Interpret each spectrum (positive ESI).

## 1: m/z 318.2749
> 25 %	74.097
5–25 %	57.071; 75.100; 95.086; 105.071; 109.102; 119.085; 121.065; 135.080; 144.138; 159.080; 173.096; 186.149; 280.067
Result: By mass alone: 109.102 C8H13+, 105.071 C8H9+, 95.086 C7H11+, 74.097 C4H12N+. Formula candidates: C16H36N3O3+ (score 0.29, explains 55%). It comes off at 1.9 min.

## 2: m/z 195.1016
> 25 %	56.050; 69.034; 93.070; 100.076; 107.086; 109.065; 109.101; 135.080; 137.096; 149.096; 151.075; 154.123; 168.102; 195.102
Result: Ion C11H15O3+, likely [M+H]+ of C11H14O3; structure open. Estimated probability 0.83. It comes off at 2.1 min.
Peak assignments: 69.034 C4H5O+ | 93.070 C7H9+ | 107.086 C8H11+ loss of C3H4O3 | 109.065 C7H9O+ loss of C4H6O2 | 109.101 C8H13+ loss of C3H2O3 | 137.096 C9H13O+ loss of C2H2O2 | 151.075 C9H11O2+ loss of C2H4O | 195.102 C11H15O3+ (precursor)

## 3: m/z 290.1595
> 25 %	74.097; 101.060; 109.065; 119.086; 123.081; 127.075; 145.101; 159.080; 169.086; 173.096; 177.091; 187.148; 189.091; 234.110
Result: Ion formula probably C13H24NO6+. Estimated probability 0.57. It comes off at 2.1 min.
Peak assignments: 74.097 C4H12N+ | 101.060 C5H9O2+ | 109.065 C7H9O+ | 119.086 C9H11+ | 127.075 C7H11O2+ | 159.080 C11H11O+ | 169.086 C9H13O3+ | 173.096 C12H13O+ | 177.091 C11H13O2+ | 189.091 C12H13O2+

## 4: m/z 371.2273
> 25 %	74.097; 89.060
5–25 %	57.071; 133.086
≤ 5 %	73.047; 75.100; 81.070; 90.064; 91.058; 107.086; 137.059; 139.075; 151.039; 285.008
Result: Ion formula C16H35O9+; adduct and structure open. Some main peaks are unassigned, so the spectrum may be mixed. It comes off at 1.9 min.

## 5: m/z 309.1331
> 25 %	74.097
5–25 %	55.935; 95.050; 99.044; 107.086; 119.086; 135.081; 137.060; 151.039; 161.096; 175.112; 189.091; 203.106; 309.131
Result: Ion formula probably C16H21O6+. Estimated probability 0.56. It comes off at 2.0 min.
Peak assignments: 95.050 C6H7O+ | 99.044 C5H7O2+ | 107.086 C8H11+ | 119.086 C9H11+ | 137.060 C8H9O2+ | 151.039 C8H7O3+ | 161.096 C11H13O+ | 175.112 C12H15O+ | 189.091 C12H13O2+ | 203.106 C13H15O2+ | 309.131 C16H21O6+ (precursor)

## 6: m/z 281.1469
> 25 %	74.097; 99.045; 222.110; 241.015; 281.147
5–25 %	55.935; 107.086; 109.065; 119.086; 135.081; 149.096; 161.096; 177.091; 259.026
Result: Ion formula probably C12H22N2NaO4+. A better scan would help confirm this. Estimated probability 0.80. It comes off at 2.1 min.
Possible structures for C12H22N2O4 [M+Na]+ (probability): Lorbamate, CCCC(C)(COC(N)=O)COC(=O)NC1CC1, p=0.13 | not listed, p=0.87
Peak assignments: 74.097 C4H12N+ | 99.045 C5H7O2+ | 107.086 C8H11+ | 109.065 C7H9O+ | 119.086 C9H11+ | 161.096 C11H13O+ | 177.091 C11H13O2+ | 222.110 C10H17NNaO3+ loss of C2H5NO | 281.147 C12H22N2NaO4+ (precursor)

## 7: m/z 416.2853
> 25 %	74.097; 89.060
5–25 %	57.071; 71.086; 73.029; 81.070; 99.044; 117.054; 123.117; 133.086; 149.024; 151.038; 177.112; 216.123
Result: By mass alone: 123.117 C9H15+, 117.054 C5H9O3+, 99.044 C5H7O2+, 89.060 C4H9O2+, 81.070 C6H9+, 74.097 C4H12N+, 73.029 C3H5O2+, 71.086 C5H11+. It comes off at 1.9 min.

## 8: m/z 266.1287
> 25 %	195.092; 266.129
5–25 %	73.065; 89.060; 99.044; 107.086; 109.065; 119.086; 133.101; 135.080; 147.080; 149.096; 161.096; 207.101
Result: By mass alone: 119.086 C9H11+, 99.044 C5H7O2+, 89.060 C4H9O2+, 73.065 C4H9O+. It comes off at 2.0 min.

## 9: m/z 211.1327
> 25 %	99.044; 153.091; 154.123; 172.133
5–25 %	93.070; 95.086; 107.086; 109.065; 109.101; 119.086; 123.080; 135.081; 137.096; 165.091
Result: Ion C12H19O3+, likely [M+H]+ of C12H18O3; structure open. Estimated probability 0.83. It comes off at 2.1 min.
Peak assignments: 93.070 C7H9+ | 95.086 C7H11+ | 99.044 C5H7O2+ | 107.086 C8H11+ | 109.065 C7H9O+ | 109.101 C8H13+ | 119.086 C9H11+ loss of C3H8O3 | 137.096 C9H13O+ loss of C3H6O2 | 153.091 C9H13O2+ loss of C3H6O | 165.091 C10H13O2+ loss of C2H6O

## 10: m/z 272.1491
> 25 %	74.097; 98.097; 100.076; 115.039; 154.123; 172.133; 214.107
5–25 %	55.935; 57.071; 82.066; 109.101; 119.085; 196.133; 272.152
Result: Ion formula probably C13H22NO5+. Estimated probability 0.86. It comes off at 1.9 min.
Possible structures for C13H21NO5 [M+H]+ (probability): CCC(=O)N1CCC(OC(=O)CCC(=O)O)C1CC, p=0.13 | not listed, p=0.87
Peak assignments: 57.071 C4H9+ | 74.097 C4H12N+ | 82.066 C5H8N+ | 98.097 C6H12N+ | 100.076 C5H10NO+ | 109.101 C8H13+ | 115.039 C5H7O3+ | 119.085 C9H11+ | 154.123 C9H16NO+ | 172.133 C9H18NO2+ | 196.133 C11H18NO2+ loss of C2H4O3 | 214.107 C10H16NO4+ loss of C3H6O | 272.152 C13H22NO5+ (precursor)

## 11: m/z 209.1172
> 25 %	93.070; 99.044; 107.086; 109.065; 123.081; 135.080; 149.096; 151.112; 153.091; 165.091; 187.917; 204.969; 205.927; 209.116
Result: By mass alone: 151.112 C10H15O+, 109.065 C7H9O+, 107.086 C8H11+, 99.044 C5H7O2+, 93.070 C7H9+. It comes off at 2.0 min.

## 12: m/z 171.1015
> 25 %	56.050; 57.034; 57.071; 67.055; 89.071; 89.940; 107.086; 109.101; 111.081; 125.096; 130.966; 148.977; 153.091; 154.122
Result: Ion C9H15O3+, likely [M+H]+ of C9H14O3; structure open. Estimated probability 0.92. It comes off at 2.0 min.
Peak assignments: 57.034 C3H5O+ | 57.071 C4H9+ | 67.055 C5H7+ | 107.086 C8H11+ loss of CH2O2 + H2O | 109.101 C8H13+ loss of CH2O3 | 111.081 C7H11O+ loss of C2H4O2 | 125.096 C8H13O+ loss of CH2O2 | 153.091 C9H13O2+ loss of H2O

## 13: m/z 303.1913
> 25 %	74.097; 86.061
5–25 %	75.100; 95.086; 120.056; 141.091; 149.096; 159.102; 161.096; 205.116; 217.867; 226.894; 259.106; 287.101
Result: Ion formula probably C14H27N2O5+. Estimated probability 0.57. It comes off at 2.1 min.
Peak assignments: 74.097 C4H12N+ | 86.061 C4H8NO+ | 95.086 C7H11+ | 141.091 C8H13O2+ | 159.102 C8H15O3+ | 161.096 C11H13O+

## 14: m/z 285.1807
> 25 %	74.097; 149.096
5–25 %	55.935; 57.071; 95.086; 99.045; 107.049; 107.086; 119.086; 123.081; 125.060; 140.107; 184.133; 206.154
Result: Ion formula probably C14H25N2O4+. The call may need more than this one scan. Estimated probability 0.59. It comes off at 2.0 min.
Peak assignments: 57.071 C4H9+ | 74.097 C4H12N+ | 95.086 C7H11+ | 99.045 C5H7O2+ | 107.049 C7H7O+ | 107.086 C8H11+ | 119.086 C9H11+ | 125.060 C7H9O2+ | 140.107 C8H14NO+ | 184.133 C10H18NO2+ | 206.154 C13H20NO+ loss of CH5NO3

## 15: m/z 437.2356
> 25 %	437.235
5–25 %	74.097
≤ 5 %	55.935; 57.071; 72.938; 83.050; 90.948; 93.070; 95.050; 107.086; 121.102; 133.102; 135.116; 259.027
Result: Ion formula probably C18H38NaO10+. This ion alone may not settle the call. It comes off at 2.2 min.

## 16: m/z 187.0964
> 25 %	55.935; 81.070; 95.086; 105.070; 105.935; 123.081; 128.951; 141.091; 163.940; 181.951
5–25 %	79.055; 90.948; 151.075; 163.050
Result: Ion formula C9H15O4+; adduct and structure open. Some main peaks are unassigned, so the spectrum may be mixed. It comes off at 2.1 min.

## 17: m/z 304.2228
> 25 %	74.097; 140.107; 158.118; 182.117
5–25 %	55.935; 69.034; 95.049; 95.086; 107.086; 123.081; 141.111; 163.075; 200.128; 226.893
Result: By mass alone: 158.118 C8H16NO2+, 140.107 C8H14NO+, 95.086 C7H11+, 95.049 C6H7O+, 74.097 C4H12N+, 69.034 C4H5O+. Formula candidates: C14H30N3O4+ (score 0.43, explains 58%). It comes off at 1.9 min.

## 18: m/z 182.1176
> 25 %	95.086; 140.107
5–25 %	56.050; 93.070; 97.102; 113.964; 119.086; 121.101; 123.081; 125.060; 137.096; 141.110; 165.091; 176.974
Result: Ion C10H16NO2+, likely [M+H]+ of C10H15NO2; structure open. Estimated probability 0.83. It comes off at 2.0 min.
Peak assignments: 56.050 C3H6N+ | 93.070 C7H9+ loss of C3H7NO2 | 95.086 C7H11+ loss of C3H5NO2 | 97.102 C7H13+ loss of C3H3NO2 | 119.086 C9H11+ loss of CH5NO2 | 125.060 C7H9O2+ loss of C3H7N | 137.096 C9H13O+ loss of CH3NO | 140.107 C8H14NO+ loss of C2H2O | 165.091 C10H13O2+ loss of NH3

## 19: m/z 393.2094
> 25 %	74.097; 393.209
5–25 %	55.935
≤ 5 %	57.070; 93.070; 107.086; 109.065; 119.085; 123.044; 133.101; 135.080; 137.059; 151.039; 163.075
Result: Ion formula C16H34NaO9+; adduct and structure open. This ion alone may not settle the call. It comes off at 1.9 min.

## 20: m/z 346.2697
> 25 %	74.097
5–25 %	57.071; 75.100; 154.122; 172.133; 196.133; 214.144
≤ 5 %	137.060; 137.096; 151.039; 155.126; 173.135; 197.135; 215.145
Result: Formula candidates: C17H36N3O4+ (score 0.52, explains 72%). If C17H36N3O4+: main product ions: 214.144 C11H20NO3+, 172.133 C9H18NO2+, 154.122 C9H16NO+, 74.097 C4H12N+, 57.071 C4H9+. It comes off at 2.1 min.

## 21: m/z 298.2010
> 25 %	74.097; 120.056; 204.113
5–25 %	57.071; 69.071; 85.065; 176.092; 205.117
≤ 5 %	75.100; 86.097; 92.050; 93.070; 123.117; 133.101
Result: Ion formula probably C16H28NO4+. It comes off at 2.0 min.

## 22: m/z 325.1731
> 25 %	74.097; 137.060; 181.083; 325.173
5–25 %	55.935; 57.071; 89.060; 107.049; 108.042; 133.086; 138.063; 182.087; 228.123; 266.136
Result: By mass alone: 107.049 C7H7O+, 89.060 C4H9O2+, 74.097 C4H12N+. It comes off at 2.1 min.

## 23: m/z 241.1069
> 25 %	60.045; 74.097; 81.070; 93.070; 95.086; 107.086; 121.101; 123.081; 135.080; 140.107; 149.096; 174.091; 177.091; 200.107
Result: Ion C12H17O5+, likely [M+H]+ of C12H16O5; structure open. Estimated probability 0.85. It comes off at 2.0 min.
Peak assignments: 81.070 C6H9+ | 93.070 C7H9+ | 95.086 C7H11+ | 107.086 C8H11+ | 177.091 C11H13O2+ loss of CH2O2 + H2O

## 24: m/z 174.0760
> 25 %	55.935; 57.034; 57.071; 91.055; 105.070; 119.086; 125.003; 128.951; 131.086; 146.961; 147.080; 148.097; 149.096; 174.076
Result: Ion formula C7H12NO4+; adduct and structure open. Some main peaks are unassigned, so the spectrum may be mixed. It comes off at 2.0 min.

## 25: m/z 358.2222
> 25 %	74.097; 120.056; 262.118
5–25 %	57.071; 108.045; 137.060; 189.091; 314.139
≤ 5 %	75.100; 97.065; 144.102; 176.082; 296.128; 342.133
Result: Ion formula probably C18H32NO6+. Estimated probability 0.63. It comes off at 2.1 min.
Peak assignments: 57.071 C4H9+ | 97.065 C6H9O+ | 137.060 C8H9O2+ | 189.091 C12H13O2+

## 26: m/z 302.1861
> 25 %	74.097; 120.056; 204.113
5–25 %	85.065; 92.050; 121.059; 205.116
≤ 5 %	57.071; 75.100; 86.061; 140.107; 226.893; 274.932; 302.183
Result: Formula candidates: C17H24N3O2+ (score 0.74, explains 70%). If right, neutral C17H23N3O2, [M+H]+. If C17H24N3O2+: fragments: 204.113 C11H14N3O+, 120.056 C6H6N3+, 92.050 C6H6N+, 85.065 C5H9O+, 74.097 C4H12N+. It comes off at 2.0 min.

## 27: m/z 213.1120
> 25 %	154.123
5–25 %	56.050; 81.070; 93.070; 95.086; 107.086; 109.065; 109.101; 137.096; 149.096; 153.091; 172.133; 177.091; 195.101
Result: Ion formula probably C11H17O4+. It comes off at 2.0 min.

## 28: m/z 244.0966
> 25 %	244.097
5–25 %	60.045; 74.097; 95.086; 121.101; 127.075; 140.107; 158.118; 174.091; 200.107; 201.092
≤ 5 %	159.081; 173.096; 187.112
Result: Ion formula probably C14H14NO3+. Estimated probability 0.83. It comes off at 2.1 min.
Peak assignments: 60.045 C2H6NO+ | 159.081 C11H11O+ loss of C3H3NO2 | 173.096 C12H13O+ loss of C2HNO2 | 174.091 C11H12NO+ loss of C3H2O2 | 200.107 C13H14NO+ loss of CO2 | 244.097 C14H14NO3+ (precursor)

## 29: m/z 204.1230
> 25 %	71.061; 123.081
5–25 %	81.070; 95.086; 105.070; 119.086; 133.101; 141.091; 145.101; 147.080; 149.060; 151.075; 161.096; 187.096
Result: Ion C9H18NO4+, likely [M+NH4]+ of C9H14O4; structure open. Some main peaks are unassigned, so the spectrum may be mixed. It comes off at 2.1 min.

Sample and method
Source given for the study: environmental samples
Acquired on: Q Exactive HF
Study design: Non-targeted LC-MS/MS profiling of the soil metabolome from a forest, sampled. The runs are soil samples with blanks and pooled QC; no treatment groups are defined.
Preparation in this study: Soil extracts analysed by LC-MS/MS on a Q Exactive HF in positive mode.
Setting: forest
Method: positive mode LC-MS/MS, Q Exactive HF
Material: forest soil
Title: Tuebingen Forest Soil Meta-Metabolome
MassIVE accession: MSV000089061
